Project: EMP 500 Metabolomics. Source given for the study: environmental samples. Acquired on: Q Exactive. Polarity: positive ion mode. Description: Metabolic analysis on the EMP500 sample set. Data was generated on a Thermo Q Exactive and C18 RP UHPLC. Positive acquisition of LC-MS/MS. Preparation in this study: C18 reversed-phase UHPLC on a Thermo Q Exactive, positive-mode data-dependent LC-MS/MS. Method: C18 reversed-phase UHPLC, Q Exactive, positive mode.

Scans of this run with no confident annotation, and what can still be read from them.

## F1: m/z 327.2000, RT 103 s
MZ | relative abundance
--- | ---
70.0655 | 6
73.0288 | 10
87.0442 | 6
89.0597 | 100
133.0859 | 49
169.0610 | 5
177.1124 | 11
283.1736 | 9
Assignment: [M+H]+ of C14H30O8, probably heptaethylene glycol, OCCOCCOCCOCCOCCOCCOCCO. Class: Organooxygen compounds. (p = 0.73).
Structure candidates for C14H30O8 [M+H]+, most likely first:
- heptaethylene glycol, OCCOCCOCCOCCOCCOCCOCCO 0.73
- none of these 0.27

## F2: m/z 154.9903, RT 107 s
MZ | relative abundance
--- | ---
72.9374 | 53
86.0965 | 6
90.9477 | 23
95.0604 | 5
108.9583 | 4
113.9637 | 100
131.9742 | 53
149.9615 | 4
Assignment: Likely inorganic or metal-containing ion. (p = 0.80)

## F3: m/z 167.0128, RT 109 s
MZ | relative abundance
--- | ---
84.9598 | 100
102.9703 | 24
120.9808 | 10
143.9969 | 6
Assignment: Likely inorganic or metal-containing ion. (p = 0.80)

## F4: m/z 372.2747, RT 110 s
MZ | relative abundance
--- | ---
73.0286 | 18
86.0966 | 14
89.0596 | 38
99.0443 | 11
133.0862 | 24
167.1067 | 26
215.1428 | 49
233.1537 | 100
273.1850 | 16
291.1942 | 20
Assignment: Small ions: 133.0862 C6H13O3+, 99.0443 C5H7O2+, 89.0596 C4H9O2+, 86.0966 C5H12N+, 73.0286 C3H5O2+. Commonly read as 133.0862 (polyethylene glycol unit), 89.0596 (polyethylene glycol unit), though other structures fit. Ranked ion formulas (unconfirmed): C20H38NO5+ 0.29. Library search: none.

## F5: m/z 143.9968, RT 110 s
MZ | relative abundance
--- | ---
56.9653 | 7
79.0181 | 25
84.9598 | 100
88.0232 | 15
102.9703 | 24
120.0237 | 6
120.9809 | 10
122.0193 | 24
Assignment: Likely inorganic or metal-containing ion. A better scan would help confirm this. (p = 0.70)

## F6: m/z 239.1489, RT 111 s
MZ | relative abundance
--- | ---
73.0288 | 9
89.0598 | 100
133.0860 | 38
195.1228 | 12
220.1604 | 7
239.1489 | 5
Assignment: [M+H]+ of C10H22O6, probably pentaethylene glycol, OCCOCCOCCOCCOCCO. Class: Organooxygen compounds. (p = 0.87).
Structure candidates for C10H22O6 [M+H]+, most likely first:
- pentaethylene glycol, OCCOCCOCCOCCOCCO 0.87
- none of these 0.13

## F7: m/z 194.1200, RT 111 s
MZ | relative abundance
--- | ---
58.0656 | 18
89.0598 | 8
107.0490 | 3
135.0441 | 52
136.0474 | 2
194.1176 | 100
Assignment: Fragments: 135.0441 C8H7O2+, 107.0490 C7H7O+, 58.0656 C3H8N+. Ion C11H16NO2+, likely [M+H]+ of C11H15NO2; structure open. (p = 0.84).
Structure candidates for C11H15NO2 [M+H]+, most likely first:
- Butyl 4-aminobenzoate, CCCCOC(=O)c1ccc(N)cc1 0.20
- pentyl pyridine-4-carboxylate, CCCCCOC(=O)c1ccncc1 0.04
- none of these 0.76

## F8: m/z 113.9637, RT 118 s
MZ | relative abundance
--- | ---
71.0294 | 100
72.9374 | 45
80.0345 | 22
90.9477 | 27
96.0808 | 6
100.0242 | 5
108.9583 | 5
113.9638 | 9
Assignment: Probably not a sample metabolite as such: iron adduct ion, FeC2H4NO+. A better scan would help confirm this. (p = 0.95)

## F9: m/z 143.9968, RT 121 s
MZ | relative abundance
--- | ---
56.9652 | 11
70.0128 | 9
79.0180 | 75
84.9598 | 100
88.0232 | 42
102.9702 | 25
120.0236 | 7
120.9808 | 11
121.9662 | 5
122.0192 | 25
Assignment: Likely inorganic or metal-containing ion. A better scan would help confirm this. (p = 0.78)

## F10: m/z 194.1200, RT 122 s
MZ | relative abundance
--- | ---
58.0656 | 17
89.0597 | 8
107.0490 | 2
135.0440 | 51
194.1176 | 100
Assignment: Fragment formulas: 135.0440 C8H7O2+, 107.0490 C7H7O+, 58.0656 C3H8N+. Ion C11H16NO2+, likely [M+H]+ of C11H15NO2; structure open. (p = 0.84).
Structure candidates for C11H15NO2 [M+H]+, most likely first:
- Butyl 4-aminobenzoate, CCCCOC(=O)c1ccc(N)cc1 0.20
- pentyl pyridine-4-carboxylate, CCCCCOC(=O)c1ccncc1 0.04
- none of these 0.76

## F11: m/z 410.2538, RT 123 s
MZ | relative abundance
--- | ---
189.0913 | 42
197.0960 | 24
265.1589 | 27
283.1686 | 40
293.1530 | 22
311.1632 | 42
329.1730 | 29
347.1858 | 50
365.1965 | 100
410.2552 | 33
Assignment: Losses from the precursor: C2H7N to 365.1965. Ion formula probably C22H36NO6+. A better scan would help confirm this. (p = 0.53)

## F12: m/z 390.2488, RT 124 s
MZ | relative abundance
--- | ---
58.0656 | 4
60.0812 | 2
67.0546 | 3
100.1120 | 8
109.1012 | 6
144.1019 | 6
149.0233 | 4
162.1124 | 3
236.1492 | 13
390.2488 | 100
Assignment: Ion formula probably C19H36NO7+. The call may need more than this one scan. (p = 0.55)

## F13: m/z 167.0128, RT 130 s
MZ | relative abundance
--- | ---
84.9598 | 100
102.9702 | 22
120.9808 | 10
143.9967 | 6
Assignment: Likely inorganic or metal-containing ion. (p = 0.80)

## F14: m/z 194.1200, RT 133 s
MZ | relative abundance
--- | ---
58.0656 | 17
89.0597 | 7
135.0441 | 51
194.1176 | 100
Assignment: Ion C11H16NO2+, likely [M+H]+ of C11H15NO2; structure open. (p = 0.84).
Structure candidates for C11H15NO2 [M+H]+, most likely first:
- Butyl 4-aminobenzoate, CCCCOC(=O)c1ccc(N)cc1 0.20
- pentyl pyridine-4-carboxylate, CCCCCOC(=O)c1ccncc1 0.04
- none of these 0.76

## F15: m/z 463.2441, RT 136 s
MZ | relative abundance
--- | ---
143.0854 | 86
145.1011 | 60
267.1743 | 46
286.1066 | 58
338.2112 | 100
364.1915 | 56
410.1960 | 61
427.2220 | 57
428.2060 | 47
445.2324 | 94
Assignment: Losses from the precursor: H2O to 445.2324, H2O + NH3 to 428.2060, 2 H2O to 427.2220. Ion formula probably C24H35N2O7+. (p = 0.90)

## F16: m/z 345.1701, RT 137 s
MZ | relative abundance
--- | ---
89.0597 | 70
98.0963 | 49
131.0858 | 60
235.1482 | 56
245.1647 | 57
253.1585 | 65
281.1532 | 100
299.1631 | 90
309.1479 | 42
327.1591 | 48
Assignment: Losses from the precursor: H2O to 327.1591, CH2O2 + H2O to 281.1532. Ion C20H25O5+, likely [M+H]+ of C20H24O5; structure open. (p = 0.84).
Structure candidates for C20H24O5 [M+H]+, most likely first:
- CC1=CC2CC3(CCC45C(=O)OC(CC4C)C4CC1C3(O)C45)C(=O)O2 0.21
- CC1=CC2CC3(CCC45C(=O)OC(CC4C)C4C(O)C1C3C45)C(=O)O2 0.13
- CC1CC2OC(=O)C13CCC14CC(C=C(CO)C5CC2C3C51)OC4=O 0.07
- none of these 0.59

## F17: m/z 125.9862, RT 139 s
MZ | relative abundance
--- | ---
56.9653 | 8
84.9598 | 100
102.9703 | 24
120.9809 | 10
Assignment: Probably not a sample metabolite as such: calcium adduct ion, CaC3H4NO2+. (p = 0.65)

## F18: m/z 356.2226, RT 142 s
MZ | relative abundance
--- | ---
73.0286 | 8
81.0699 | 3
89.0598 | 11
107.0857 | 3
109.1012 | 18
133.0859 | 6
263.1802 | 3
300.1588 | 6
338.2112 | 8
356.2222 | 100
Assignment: Losses from the precursor: H2O to 338.2112. Ion formula probably C22H30NO3+. (p = 0.90)

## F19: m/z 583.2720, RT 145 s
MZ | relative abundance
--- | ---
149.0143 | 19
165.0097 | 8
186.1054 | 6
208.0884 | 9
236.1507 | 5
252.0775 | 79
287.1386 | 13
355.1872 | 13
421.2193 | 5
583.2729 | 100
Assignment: Ion formula probably C27H44NaO12+. A better scan would help confirm this. (p = 0.68)

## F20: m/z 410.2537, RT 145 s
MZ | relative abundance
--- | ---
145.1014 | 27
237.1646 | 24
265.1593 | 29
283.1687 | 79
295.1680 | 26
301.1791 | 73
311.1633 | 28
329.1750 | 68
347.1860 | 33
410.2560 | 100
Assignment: Ion C22H36NO6+, likely [M+H]+ of C22H35NO6; structure open. (p = 0.78)

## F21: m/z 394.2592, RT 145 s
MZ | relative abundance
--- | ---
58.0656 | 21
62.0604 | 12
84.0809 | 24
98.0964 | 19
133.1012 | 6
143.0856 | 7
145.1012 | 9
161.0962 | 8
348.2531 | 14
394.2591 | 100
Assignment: Losses from the precursor: CH2O2 to 348.2531. Ion C22H36NO5+, likely [M+H]+ of C22H35NO5; structure open. (p = 0.82)

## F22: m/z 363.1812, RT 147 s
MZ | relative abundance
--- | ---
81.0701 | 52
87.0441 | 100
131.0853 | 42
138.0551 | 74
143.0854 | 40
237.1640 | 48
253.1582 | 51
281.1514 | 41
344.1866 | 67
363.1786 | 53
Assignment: Assigned ions: 253.1582 C18H21O+, 237.1640 C18H21+, 87.0441 C4H7O2+, 81.0701 C6H9+. Ion C20H27O6+, likely [M+H]+ of C20H26O6; structure open. (p = 0.82).
Structure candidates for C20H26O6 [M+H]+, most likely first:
- Enmein, C=C1C(=O)C23CC1CCC2C12COC(O)C1C(C)(C)C(O)CC2OC3=O 0.25
- Nodosin, C=C1C(=O)C23CC1CC(O)C2C12COC(O)C1C(C)(C)CCC2OC3=O 0.08
- none of these 0.67

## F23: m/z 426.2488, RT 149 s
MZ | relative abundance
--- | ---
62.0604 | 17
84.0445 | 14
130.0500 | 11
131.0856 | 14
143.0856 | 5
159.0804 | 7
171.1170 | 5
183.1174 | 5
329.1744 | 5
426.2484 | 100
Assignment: Ion formula probably C22H36NO7+. (p = 0.59)

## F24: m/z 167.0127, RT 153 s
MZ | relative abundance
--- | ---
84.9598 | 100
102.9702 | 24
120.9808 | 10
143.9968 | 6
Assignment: Probably not a sample metabolite as such: calcium adduct ion, CaC5H7N2O2+. (p = 0.89)

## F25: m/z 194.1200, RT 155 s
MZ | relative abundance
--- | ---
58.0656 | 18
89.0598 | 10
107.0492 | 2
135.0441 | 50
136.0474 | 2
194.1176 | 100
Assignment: Peaks explained: 135.0441 C8H7O2+, 107.0492 C7H7O+, 58.0656 C3H8N+. Ion C11H16NO2+, likely [M+H]+ of C11H15NO2; structure open. (p = 0.84).
Structure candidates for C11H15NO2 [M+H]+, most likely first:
- Butyl 4-aminobenzoate, CCCCOC(=O)c1ccc(N)cc1 0.20
- pentyl pyridine-4-carboxylate, CCCCCOC(=O)c1ccncc1 0.04
- none of these 0.76

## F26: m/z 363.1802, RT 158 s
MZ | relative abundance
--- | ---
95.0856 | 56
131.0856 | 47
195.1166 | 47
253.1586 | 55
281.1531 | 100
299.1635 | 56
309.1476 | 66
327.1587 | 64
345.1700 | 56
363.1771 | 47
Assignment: Losses from the precursor: H2O to 345.1700, 2 H2O to 327.1587, 3 H2O to 309.1476, CH2O2 + H2O to 299.1635. Peaks explained: 309.1476 C20H21O3+, 281.1531 C19H21O2+. Ion C20H27O6+, likely [M+H]+ of C20H26O6; structure open. (p = 0.84).
Structure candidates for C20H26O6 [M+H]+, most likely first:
- Nodosin, C=C1C(=O)C23CC1CC(O)C2C12COC(O)C1C(C)(C)CCC2OC3=O 0.07
- CC1CC(O)C2(CO)C(CO)=CCCC2C12CC(c1ccoc1)OC2=O 0.05
- none of these 0.88

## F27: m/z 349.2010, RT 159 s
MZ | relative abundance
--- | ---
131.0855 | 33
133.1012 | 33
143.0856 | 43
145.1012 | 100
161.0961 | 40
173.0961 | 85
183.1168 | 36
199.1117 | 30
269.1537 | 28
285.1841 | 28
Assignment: Losses from the precursor: CH2O2 + H2O to 285.1841. Ion C20H29O5+, likely [M+H]+ of C20H28O5; structure open. (p = 0.71)

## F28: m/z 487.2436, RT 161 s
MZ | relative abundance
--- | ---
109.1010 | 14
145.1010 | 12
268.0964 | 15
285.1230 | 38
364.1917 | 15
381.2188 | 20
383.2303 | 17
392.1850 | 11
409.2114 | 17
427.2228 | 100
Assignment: Losses from the precursor: C2H4O2 to 427.2228. Ion C26H35N2O7+, likely [M+H]+ of C26H34N2O7; structure open. (p = 0.77)

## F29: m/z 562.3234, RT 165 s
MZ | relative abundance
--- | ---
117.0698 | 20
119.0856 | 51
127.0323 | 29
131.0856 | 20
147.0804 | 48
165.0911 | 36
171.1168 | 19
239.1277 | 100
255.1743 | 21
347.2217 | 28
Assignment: Small ions: 171.1168 C13H15+, 131.0856 C10H11+, 119.0856 C9H11+, 117.0698 C9H9+. Formula: undetermined. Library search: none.

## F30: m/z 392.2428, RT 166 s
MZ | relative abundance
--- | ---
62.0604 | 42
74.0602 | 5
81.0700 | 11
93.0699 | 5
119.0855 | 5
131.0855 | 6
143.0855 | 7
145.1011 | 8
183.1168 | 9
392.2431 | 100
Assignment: Ion C22H34NO5+, likely [M+H]+ of C22H33NO5; structure open. (p = 0.83)
